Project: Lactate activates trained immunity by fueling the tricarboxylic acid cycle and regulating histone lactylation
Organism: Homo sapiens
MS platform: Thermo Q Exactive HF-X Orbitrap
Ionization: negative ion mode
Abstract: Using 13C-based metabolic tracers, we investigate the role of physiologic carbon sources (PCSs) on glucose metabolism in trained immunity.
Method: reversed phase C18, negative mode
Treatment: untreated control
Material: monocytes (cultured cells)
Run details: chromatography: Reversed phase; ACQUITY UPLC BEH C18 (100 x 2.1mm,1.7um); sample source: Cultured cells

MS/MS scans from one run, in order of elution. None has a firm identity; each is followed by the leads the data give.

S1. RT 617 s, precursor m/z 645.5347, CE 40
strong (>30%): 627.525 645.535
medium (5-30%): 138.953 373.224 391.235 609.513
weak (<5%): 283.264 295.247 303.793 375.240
Likely inorganic or metal-containing ion.

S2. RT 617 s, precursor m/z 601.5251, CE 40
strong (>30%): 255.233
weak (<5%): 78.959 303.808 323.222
Candidate ion formulas, none certain: C36H73O4S- 0.13.

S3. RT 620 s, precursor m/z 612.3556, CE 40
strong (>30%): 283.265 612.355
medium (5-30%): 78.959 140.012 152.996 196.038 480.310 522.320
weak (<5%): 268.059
Candidate ion formulas, none certain: C28H55NO11P- 0.52. Under C28H55NO11P-: assigned ions: 522.320 C25H49NO8P-, 480.310 C23H47NO7P-, 283.265 C18H35O2-, 268.059 C8H15NO7P-, 196.038 C5H11NO5P-, 152.996 C3H6O5P-, 140.012 C2H7NO4P-, 78.959 O3P-.

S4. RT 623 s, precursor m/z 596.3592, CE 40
strong (>30%): 101.025 [C4H5O3-] 283.265 [C18H35O2-]
medium (5-30%): 78.959 [O3P-] 140.012 [C2H7NO4P-] 480.310 [C23H47NO7P-] 596.360 [C28H55NO10P- (precursor)]
weak (<5%): 57.035 196.039 [C5H11NO5P-] 564.333 [C27H51NO9P- (CH4O lost)]
C28H55NO10P-; most likely C28H56NO10P as [M-H]-. No structure assigned. Likely class: Glycerophospholipids.
Structure candidates for C28H56NO10P [M-H]-, most likely first: CCCCCCCCCCCCCCCCCC(=O)OCC(COP(=O)(O)OCCN)OC(=O)CCC(O)OC (in silico): 14%; something else: 86%

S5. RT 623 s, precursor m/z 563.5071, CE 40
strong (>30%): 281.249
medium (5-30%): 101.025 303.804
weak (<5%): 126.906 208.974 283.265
Possibly a dimer of the ion at 281.249. Candidate ion formulas, none certain: C36H67O4- 0.48.

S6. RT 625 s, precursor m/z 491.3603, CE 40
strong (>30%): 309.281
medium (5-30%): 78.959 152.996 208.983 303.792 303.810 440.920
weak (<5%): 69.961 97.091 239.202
Candidate ion formulas, none certain: C26H51O8- 0.27.

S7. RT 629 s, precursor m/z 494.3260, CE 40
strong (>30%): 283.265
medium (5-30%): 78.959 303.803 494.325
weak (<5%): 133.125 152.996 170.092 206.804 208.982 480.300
Candidate ion formulas, none certain: C24H49NO7P- 0.83. Under C24H49NO7P-: main product ions: 283.265 C18H35O2-, 152.996 C3H6O5P-, 78.959 O3P-.

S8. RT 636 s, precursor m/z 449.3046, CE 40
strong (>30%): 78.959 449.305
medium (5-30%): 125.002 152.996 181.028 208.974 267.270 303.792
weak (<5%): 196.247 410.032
Candidate ion formulas, none certain: C23H46O6P- 0.94. The first would be C23H47O6P as [M-H]-. Under C23H46O6P-: assigned ions: 267.270 C18H35O-, 181.028 C5H10O5P-, 152.996 C3H6O5P-, 125.002 C2H6O4P-, 78.959 O3P-.

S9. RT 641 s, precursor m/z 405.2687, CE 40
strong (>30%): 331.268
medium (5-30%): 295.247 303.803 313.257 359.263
Precursor loses C2H2O3 to 331.268. Candidate ion formulas, none certain: C21H41O5S- 0.57. Under C21H41O5S-: fragments: 359.263 C20H39O3S-, 331.268 C19H39O2S-, 313.257 C19H37OS-, 295.247 C19H35S-.

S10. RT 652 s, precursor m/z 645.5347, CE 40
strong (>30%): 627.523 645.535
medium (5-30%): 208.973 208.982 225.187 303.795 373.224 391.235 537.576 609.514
Likely inorganic or metal-containing ion.

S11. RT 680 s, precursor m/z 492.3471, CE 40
strong (>30%): 78.959 [O3P-] 492.347 [C25H51NO6P- (precursor)]
medium (5-30%): 140.012 [C2H7NO4P-] 196.039 [C5H11NO5P-] 295.301 [C20H39O-]
weak (<5%): 152.996 208.976 303.799
A weak lead: LPE O-20:1, C25H52NO6P, [M-H]-.

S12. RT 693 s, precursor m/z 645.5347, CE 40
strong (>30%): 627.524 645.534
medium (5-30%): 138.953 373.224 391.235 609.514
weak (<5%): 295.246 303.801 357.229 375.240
Likely inorganic or metal-containing ion.

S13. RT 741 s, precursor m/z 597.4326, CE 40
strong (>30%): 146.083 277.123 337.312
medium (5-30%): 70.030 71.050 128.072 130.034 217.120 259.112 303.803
Candidate ion formulas, none certain: C33H61N2O5S- 0.11.

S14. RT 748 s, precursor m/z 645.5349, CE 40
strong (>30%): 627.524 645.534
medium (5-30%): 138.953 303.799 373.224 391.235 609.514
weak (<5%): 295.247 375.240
Likely inorganic or metal-containing ion.
